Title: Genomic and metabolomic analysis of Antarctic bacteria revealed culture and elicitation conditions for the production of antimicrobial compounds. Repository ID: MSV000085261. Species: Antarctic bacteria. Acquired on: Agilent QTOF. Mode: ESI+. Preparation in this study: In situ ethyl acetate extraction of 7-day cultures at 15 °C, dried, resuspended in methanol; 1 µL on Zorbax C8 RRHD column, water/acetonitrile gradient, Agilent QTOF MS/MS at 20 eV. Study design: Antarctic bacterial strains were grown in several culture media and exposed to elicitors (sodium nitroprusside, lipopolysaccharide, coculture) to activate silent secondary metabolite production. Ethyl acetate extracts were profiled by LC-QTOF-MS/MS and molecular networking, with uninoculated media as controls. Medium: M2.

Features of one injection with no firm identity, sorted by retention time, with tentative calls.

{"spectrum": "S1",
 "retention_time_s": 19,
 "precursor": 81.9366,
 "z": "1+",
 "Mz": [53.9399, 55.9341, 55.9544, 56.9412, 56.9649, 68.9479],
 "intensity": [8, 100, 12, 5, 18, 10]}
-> Reads as inorganic or metal-containing ion. Estimated probability 0.80.

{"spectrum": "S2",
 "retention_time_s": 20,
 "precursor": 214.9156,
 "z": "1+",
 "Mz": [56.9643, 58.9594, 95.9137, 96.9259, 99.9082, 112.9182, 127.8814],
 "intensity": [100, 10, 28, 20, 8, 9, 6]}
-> Reads as inorganic or metal-containing ion. Estimated probability 0.80.

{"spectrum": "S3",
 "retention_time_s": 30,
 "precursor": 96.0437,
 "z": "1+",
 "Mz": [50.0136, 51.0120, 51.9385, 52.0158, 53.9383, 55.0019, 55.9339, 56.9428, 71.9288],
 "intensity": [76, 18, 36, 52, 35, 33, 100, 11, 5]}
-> Composition C5H6NO+; not identified further. A better scan would help confirm this. Much of the strong signal is not assigned to this ion.

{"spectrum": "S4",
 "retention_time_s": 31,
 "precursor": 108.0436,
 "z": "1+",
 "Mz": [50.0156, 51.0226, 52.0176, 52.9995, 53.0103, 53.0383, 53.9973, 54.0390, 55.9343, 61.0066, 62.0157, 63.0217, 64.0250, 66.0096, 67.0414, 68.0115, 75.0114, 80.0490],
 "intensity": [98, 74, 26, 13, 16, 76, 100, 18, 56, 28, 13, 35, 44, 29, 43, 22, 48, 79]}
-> Assigned ions: 80.0490 C5H6N+, 53.9973 C2NO+. Likely formula C6H5NO ([M+H]+, ion C6H6NO+). Estimated probability 0.89.

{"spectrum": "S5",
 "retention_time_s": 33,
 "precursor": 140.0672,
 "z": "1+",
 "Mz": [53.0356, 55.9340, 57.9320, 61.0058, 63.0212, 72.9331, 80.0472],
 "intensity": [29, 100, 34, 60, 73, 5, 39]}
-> Likely formula C5H11NO2 ([M+Na]+, ion C5H11NNaO2+). This ion alone may not settle the call. Estimated probability 0.79.

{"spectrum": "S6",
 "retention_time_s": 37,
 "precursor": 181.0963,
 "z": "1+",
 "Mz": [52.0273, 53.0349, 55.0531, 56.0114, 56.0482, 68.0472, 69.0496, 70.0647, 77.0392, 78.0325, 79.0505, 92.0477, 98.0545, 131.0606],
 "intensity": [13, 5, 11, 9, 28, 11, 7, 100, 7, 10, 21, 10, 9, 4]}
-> Fragment formulas: 70.0647 C4H8N+, 56.0482 C3H6N+, 55.0531 C4H7+. Ion formula probably C9H13N2O2+. Estimated probability 0.79.

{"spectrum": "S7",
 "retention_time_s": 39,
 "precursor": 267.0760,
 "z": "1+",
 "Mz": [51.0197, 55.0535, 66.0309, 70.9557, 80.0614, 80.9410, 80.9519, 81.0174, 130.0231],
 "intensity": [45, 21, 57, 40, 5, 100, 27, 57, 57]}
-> Ion formula probably C15H11N2O3+. A better scan would help confirm this. Much of the strong signal is not assigned to this ion.

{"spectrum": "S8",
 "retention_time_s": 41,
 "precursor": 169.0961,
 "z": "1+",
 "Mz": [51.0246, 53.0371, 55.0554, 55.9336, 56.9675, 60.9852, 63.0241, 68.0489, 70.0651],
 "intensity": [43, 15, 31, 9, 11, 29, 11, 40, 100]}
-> Likely formula C8H12N2O2 ([M+H]+, ion C8H13N2O2+). Estimated probability 0.87.
Structure candidates for C8H12N2O2 [M+H]+, most likely first: 0.27 Cyclo(-Ala-Pro), CC1N=C(O)C2CCCN2C1=O; 0.07 CN1CC(=O)N2CCCC2C1=O; 0.66 none of these

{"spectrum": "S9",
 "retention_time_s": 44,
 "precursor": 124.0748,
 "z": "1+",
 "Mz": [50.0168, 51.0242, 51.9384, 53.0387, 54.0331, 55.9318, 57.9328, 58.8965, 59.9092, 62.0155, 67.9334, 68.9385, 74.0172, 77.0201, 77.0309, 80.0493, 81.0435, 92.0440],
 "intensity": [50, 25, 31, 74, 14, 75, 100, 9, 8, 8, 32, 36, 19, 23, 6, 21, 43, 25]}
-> Composition C7H10NO+; not identified further. A better scan would help confirm this. Much of the strong signal is not assigned to this ion.

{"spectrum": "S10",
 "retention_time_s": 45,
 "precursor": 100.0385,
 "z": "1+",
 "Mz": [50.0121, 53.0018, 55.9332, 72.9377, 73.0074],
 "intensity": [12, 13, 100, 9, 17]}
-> Composition C4H6NO2+; not identified further. A better scan would help confirm this. Much of the strong signal is not assigned to this ion.

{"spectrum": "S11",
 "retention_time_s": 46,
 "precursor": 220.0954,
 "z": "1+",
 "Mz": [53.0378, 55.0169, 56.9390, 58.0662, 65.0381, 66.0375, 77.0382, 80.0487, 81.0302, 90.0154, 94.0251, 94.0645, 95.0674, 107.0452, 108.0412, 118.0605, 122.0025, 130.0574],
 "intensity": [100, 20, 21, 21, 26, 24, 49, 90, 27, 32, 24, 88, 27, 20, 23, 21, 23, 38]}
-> Ion formula probably C12H14NO3+. A better scan would help confirm this. Estimated probability 0.87.

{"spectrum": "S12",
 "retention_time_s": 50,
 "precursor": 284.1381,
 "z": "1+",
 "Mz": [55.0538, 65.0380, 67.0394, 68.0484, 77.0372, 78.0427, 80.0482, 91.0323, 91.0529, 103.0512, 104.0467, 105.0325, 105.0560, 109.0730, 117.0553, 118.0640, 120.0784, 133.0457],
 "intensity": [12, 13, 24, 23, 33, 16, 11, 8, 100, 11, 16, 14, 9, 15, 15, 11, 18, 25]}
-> Fragment formulas: 91.0529 C7H7+, 77.0372 C6H5+. Likely formula C16H17N3O2 ([M+H]+, ion C16H18N3O2+). Estimated probability 0.79.

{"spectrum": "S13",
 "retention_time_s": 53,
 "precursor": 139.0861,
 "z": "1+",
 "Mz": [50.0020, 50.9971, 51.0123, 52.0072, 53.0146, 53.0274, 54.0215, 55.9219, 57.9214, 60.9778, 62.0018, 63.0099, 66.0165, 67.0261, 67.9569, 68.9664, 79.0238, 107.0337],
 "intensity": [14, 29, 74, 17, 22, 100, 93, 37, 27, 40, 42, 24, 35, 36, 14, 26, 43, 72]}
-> Likely formula C7H10N2O ([M+H]+, ion C7H11N2O+). Much of the strong signal is not assigned to this ion.

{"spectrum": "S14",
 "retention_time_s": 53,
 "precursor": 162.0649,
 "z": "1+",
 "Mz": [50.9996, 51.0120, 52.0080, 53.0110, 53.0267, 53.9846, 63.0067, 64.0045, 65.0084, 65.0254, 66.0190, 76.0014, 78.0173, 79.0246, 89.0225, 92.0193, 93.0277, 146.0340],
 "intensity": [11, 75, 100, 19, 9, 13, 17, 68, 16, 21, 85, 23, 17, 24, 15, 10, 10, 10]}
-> Composition C8H8N3O+; not identified further. A better scan would help confirm this. Much of the strong signal is not assigned to this ion.

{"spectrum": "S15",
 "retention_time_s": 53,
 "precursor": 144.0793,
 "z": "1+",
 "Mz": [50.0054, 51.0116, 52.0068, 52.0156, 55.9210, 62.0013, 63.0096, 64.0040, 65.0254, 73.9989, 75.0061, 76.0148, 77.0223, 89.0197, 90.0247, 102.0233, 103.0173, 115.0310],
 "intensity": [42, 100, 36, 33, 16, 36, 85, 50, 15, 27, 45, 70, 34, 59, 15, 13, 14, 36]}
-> Ion formula probably C10H10N+. A better scan would help confirm this. Much of the strong signal is not assigned to this ion.

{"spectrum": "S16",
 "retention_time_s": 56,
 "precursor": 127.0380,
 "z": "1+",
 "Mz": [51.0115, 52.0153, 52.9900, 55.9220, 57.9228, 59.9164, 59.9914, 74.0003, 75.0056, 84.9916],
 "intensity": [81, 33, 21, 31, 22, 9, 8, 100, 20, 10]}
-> Ion formula probably C6H7O3+. A better scan would help confirm this. Much of the strong signal is not assigned to this ion.

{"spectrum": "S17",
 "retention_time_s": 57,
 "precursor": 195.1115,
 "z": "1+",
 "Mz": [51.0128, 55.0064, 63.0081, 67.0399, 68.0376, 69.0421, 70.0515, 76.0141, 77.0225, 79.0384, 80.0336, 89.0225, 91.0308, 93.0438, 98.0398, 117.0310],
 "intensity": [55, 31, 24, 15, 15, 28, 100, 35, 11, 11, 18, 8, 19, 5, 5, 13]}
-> Ion formula probably C10H15N2O2+. A better scan would help confirm this. Much of the strong signal is not assigned to this ion.

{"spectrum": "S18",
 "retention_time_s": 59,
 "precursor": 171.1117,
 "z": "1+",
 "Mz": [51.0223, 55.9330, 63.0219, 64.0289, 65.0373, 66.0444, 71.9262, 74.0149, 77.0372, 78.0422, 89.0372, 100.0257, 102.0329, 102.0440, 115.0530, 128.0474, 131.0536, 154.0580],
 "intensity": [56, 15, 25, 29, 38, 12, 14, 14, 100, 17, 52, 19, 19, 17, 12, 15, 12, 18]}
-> Main product ions: 89.0372 C7H5+, 77.0372 C6H5+, 65.0373 C5H5+, 63.0219 C5H3+, 51.0223 C4H3+. Ion formula probably C8H15N2O2+. Estimated probability 0.61.

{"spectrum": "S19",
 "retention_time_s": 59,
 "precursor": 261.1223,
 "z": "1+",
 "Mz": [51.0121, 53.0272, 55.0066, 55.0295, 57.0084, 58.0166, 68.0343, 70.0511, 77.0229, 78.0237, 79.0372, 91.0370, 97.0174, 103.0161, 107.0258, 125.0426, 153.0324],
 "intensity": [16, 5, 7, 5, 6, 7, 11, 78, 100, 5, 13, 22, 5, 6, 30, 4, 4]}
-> Likely cyclo(tyrosyl-prolyl), O=C1NC(Cc2ccc(O)cc2)C(=O)N2CCCC12 or a close isomer (C14H16N2O3, [M+H]+). Class: Carboxylic acids and derivatives. A better scan would help confirm this. Estimated probability 0.86.
Structure candidates for C14H16N2O3 [M+H]+, most likely first: 0.86 cyclo(tyrosyl-prolyl), O=C1NC(Cc2ccc(O)cc2)C(=O)N2CCCC12; 0.14 none of these

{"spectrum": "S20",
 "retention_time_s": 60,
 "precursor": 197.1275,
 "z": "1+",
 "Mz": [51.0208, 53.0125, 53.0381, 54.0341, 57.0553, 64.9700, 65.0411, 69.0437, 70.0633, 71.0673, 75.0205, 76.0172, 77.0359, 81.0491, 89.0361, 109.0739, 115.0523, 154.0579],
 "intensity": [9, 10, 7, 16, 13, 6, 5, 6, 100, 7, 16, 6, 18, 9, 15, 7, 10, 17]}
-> Main product ions: 115.0523 C9H7+, 70.0633 C4H8N+, 69.0437 C3H5N2+, 54.0341 C3H4N+, 53.0381 C4H5+, 53.0125 C2HN2+. Likely formula C10H16N2O2 ([M+H]+, ion C10H17N2O2+). Estimated probability 0.79.

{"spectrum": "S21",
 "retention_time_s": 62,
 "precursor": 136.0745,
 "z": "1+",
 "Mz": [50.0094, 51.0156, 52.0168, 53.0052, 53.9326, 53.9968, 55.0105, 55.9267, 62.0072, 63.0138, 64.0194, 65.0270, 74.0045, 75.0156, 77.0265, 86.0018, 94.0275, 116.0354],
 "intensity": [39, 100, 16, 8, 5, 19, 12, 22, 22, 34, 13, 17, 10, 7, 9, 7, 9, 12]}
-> Main product ions: 94.0275 C5H4NO+, 53.9968 C2NO+. Ion formula probably C8H10NO+. Much of the strong signal is not assigned to this ion.

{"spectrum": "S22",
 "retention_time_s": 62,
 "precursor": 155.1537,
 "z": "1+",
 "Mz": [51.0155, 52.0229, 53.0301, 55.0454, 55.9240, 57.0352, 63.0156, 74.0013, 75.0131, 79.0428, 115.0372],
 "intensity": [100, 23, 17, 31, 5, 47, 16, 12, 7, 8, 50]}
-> Ion formula probably C9H19N2+. A better scan would help confirm this. Much of the strong signal is not assigned to this ion.

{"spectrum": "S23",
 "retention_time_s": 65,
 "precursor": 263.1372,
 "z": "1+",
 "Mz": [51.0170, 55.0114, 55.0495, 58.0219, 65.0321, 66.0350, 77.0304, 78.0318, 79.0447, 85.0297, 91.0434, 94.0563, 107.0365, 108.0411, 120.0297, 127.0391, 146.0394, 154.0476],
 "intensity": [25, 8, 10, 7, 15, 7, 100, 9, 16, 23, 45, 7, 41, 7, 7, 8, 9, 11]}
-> Composition C14H19N2O3+; not identified further. A better scan would help confirm this. Much of the strong signal is not assigned to this ion.

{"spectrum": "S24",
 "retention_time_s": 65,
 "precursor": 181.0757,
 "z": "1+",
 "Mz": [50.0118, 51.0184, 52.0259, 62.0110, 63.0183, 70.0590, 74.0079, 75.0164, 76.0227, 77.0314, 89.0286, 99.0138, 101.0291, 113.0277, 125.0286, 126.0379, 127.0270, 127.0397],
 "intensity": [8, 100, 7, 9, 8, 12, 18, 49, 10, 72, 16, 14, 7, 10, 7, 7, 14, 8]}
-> Composition C12H9N2+; not identified further. A better scan would help confirm this. Much of the strong signal is not assigned to this ion.

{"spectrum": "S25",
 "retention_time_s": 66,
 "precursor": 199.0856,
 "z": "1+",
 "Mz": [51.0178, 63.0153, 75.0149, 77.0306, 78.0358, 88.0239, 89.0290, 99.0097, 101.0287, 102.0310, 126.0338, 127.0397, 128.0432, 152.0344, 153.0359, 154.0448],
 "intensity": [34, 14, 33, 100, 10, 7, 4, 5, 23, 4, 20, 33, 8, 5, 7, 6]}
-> Composition C12H11N2O+; not identified further. A better scan would help confirm this. Much of the strong signal is not assigned to this ion.
